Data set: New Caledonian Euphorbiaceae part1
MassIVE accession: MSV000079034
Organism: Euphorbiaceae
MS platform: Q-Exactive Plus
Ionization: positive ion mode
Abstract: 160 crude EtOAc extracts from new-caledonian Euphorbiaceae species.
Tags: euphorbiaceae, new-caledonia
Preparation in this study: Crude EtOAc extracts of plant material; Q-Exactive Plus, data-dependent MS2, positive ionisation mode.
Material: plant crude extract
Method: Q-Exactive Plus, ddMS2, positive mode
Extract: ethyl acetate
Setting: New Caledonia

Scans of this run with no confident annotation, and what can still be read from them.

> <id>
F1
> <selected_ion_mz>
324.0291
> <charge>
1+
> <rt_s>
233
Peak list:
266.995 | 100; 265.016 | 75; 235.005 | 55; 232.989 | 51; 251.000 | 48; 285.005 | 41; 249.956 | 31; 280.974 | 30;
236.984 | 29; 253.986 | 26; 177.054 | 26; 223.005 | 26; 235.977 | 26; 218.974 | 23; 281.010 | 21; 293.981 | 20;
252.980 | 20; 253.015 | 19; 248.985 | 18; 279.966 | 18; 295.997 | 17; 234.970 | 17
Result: Likely metal adduct ion. (p = 0.71)

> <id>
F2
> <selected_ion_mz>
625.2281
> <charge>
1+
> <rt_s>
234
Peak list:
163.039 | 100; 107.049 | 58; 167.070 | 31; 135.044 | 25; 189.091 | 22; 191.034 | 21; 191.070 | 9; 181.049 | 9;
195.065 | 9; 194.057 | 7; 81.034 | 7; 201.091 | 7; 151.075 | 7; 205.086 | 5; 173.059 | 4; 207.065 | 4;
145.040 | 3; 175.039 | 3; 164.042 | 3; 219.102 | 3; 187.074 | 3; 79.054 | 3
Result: By mass alone: 107.049 C7H7O+, 81.034 C5H5O+.

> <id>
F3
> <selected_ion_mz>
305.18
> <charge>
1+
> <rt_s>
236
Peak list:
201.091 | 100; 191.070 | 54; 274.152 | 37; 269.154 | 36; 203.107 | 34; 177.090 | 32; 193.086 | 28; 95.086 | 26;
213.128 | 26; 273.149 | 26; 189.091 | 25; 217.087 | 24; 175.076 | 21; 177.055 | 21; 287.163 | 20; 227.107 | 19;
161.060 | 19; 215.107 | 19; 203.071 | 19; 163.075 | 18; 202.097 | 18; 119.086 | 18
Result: By mass alone: 119.086 C9H11+, 95.086 C7H11+.

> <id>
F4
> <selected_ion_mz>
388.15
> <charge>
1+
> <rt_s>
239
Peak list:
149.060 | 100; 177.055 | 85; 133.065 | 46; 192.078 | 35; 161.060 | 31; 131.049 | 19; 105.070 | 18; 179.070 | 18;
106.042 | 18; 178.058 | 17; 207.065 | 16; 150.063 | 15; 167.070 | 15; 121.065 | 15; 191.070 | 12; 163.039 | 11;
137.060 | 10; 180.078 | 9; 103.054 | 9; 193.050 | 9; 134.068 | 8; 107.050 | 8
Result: By mass alone: 121.065 C8H9O+, 107.050 C7H7O+, 105.070 C8H9+, 103.054 C8H7+.

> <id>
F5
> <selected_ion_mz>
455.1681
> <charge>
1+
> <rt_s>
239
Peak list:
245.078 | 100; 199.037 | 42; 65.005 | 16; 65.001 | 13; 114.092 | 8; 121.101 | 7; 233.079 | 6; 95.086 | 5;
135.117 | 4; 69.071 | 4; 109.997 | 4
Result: By mass alone: 121.101 C9H13+, 114.092 C6H12NO+, 95.086 C7H11+.

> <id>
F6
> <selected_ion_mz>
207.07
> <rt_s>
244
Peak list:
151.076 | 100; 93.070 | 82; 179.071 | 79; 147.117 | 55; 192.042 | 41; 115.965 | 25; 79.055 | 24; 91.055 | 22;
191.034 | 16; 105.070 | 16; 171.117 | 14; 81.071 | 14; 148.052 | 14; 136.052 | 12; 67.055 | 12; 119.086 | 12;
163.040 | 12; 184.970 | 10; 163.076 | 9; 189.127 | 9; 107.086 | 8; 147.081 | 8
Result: By mass alone: 119.086 C9H11+, 105.070 C8H9+, 93.070 C7H9+, 91.055 C7H7+.

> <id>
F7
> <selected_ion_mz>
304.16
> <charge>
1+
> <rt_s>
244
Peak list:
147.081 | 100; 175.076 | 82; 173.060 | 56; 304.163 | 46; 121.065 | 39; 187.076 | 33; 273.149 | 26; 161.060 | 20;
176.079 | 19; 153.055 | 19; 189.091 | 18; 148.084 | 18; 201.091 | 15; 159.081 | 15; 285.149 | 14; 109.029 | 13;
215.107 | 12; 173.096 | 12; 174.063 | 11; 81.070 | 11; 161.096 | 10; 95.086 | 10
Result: Probably not a sample metabolite as such: calcium adduct ion, CaC11H28N4OS+. (p = 0.51)

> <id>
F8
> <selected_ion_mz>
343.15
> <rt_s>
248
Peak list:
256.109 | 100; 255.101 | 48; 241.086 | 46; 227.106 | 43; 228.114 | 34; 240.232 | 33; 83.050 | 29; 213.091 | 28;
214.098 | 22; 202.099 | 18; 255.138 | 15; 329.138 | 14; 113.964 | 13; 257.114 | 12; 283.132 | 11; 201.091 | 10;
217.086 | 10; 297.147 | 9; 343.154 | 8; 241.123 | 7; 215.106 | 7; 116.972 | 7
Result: By mass alone: 83.050 C5H7O+.

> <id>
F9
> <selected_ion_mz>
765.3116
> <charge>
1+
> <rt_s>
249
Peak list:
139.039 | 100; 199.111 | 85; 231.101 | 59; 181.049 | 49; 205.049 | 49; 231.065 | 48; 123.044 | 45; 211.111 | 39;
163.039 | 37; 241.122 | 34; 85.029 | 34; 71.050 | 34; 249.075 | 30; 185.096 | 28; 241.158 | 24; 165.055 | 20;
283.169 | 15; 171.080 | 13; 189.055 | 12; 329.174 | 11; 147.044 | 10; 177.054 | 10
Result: By mass alone: 139.039 C7H7O3+, 123.044 C7H7O2+, 85.029 C4H5O2+, 71.050 C4H7O+.

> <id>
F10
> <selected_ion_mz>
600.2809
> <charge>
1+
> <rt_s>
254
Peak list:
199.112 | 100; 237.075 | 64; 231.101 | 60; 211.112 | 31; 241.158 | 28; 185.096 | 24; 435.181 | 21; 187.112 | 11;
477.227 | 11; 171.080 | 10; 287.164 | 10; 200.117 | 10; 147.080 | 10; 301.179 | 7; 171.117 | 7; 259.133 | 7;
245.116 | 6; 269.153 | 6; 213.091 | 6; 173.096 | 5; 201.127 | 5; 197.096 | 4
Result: By mass alone: 171.117 C13H15+.

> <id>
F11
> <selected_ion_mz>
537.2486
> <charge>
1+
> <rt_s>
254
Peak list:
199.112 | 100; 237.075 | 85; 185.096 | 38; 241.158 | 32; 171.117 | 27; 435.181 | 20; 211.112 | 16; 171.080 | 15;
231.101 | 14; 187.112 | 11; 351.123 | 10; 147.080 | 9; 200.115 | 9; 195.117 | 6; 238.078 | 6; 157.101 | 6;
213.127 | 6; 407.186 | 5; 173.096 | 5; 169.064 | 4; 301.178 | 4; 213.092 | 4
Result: By mass alone: 171.117 C13H15+, 157.101 C12H13+.

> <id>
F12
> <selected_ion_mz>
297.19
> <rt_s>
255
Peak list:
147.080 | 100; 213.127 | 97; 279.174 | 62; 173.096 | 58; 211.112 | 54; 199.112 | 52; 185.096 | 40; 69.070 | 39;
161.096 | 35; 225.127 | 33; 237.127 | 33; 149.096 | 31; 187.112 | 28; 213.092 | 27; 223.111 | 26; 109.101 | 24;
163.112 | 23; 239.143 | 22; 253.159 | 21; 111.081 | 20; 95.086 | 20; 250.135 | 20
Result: By mass alone: 163.112 C11H15O+, 149.096 C10H13O+, 111.081 C7H11O+, 109.101 C8H13+, 95.086 C7H11+, 69.070 C5H9+.

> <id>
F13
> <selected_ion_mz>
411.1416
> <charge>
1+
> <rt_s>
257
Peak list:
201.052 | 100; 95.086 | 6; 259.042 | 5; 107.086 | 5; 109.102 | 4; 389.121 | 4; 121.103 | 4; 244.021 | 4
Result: By mass alone: 107.086 C8H11+, 95.086 C7H11+.

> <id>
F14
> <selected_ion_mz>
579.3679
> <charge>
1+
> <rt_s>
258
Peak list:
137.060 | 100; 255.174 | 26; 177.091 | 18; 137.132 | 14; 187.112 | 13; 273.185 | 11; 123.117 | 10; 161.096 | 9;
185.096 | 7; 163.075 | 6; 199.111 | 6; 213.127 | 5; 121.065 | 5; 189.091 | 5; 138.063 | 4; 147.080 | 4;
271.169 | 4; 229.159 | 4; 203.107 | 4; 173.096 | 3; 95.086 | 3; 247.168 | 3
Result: By mass alone: 137.132 C10H17+, 123.117 C9H15+.

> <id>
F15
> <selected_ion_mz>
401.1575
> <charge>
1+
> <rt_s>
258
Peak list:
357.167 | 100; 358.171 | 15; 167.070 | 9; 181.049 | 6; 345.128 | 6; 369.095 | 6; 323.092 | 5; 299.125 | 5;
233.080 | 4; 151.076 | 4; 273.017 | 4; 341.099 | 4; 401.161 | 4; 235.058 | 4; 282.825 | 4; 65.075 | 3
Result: Unassigned.

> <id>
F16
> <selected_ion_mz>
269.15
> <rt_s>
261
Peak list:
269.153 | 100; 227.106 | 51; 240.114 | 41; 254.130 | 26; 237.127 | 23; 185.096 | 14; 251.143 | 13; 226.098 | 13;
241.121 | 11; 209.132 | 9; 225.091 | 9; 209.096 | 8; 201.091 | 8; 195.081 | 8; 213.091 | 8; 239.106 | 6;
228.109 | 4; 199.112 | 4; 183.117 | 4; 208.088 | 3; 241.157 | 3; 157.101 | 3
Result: By mass alone: 157.101 C12H13+.

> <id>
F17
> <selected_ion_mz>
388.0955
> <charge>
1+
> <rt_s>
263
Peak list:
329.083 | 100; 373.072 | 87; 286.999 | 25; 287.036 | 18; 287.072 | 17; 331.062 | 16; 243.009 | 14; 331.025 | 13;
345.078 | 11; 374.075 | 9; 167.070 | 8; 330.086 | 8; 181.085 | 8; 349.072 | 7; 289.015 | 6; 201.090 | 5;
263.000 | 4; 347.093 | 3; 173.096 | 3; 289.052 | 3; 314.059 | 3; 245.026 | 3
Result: Likely metal adduct ion. (p = 0.58)

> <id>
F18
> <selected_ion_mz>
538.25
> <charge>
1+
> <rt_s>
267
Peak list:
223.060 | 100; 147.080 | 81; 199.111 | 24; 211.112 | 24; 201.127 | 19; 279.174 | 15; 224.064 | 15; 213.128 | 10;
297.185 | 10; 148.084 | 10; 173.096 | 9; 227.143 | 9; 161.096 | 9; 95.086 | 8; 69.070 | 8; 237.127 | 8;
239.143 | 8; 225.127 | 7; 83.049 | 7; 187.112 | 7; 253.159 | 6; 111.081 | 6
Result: By mass alone: 111.081 C7H11O+, 95.086 C7H11+, 83.049 C5H7O+, 69.070 C5H9+.

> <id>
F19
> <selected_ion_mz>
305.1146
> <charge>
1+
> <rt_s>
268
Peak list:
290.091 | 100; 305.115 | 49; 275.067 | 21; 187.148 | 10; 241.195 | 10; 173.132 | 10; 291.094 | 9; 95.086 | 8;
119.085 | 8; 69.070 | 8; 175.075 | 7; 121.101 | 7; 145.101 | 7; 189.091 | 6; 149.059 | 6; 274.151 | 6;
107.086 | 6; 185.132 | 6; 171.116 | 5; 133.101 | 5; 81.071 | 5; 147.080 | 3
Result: By mass alone: 171.116 C13H15+, 145.101 C11H13+, 133.101 C10H13+, 121.101 C9H13+, 119.085 C9H11+, 107.086 C8H11+, 95.086 C7H11+, 69.070 C5H9+.

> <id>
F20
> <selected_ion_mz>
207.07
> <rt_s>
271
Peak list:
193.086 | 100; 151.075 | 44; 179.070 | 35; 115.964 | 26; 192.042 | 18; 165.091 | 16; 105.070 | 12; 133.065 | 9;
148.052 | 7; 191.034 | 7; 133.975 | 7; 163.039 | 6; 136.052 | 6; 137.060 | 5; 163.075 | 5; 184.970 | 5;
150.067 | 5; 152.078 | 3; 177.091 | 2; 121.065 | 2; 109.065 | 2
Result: By mass alone: 105.070 C8H9+.

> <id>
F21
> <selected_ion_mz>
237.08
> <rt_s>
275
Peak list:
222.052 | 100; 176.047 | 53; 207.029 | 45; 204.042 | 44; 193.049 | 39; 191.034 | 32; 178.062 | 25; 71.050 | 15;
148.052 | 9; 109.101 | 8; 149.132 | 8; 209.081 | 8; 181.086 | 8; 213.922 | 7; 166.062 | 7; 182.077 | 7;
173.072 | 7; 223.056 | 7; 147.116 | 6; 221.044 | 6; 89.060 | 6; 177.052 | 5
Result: By mass alone: 109.101 C8H13+, 89.060 C4H9O2+, 71.050 C4H7O+.

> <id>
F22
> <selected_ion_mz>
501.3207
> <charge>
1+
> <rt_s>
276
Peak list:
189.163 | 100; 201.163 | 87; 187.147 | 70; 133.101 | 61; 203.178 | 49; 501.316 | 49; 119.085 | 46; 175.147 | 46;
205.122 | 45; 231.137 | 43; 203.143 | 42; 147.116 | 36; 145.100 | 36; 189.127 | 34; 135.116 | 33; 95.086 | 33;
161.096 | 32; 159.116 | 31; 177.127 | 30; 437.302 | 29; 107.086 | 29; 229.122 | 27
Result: By mass alone: 135.116 C10H15+, 133.101 C10H13+, 119.085 C9H11+, 107.086 C8H11+, 95.086 C7H11+.
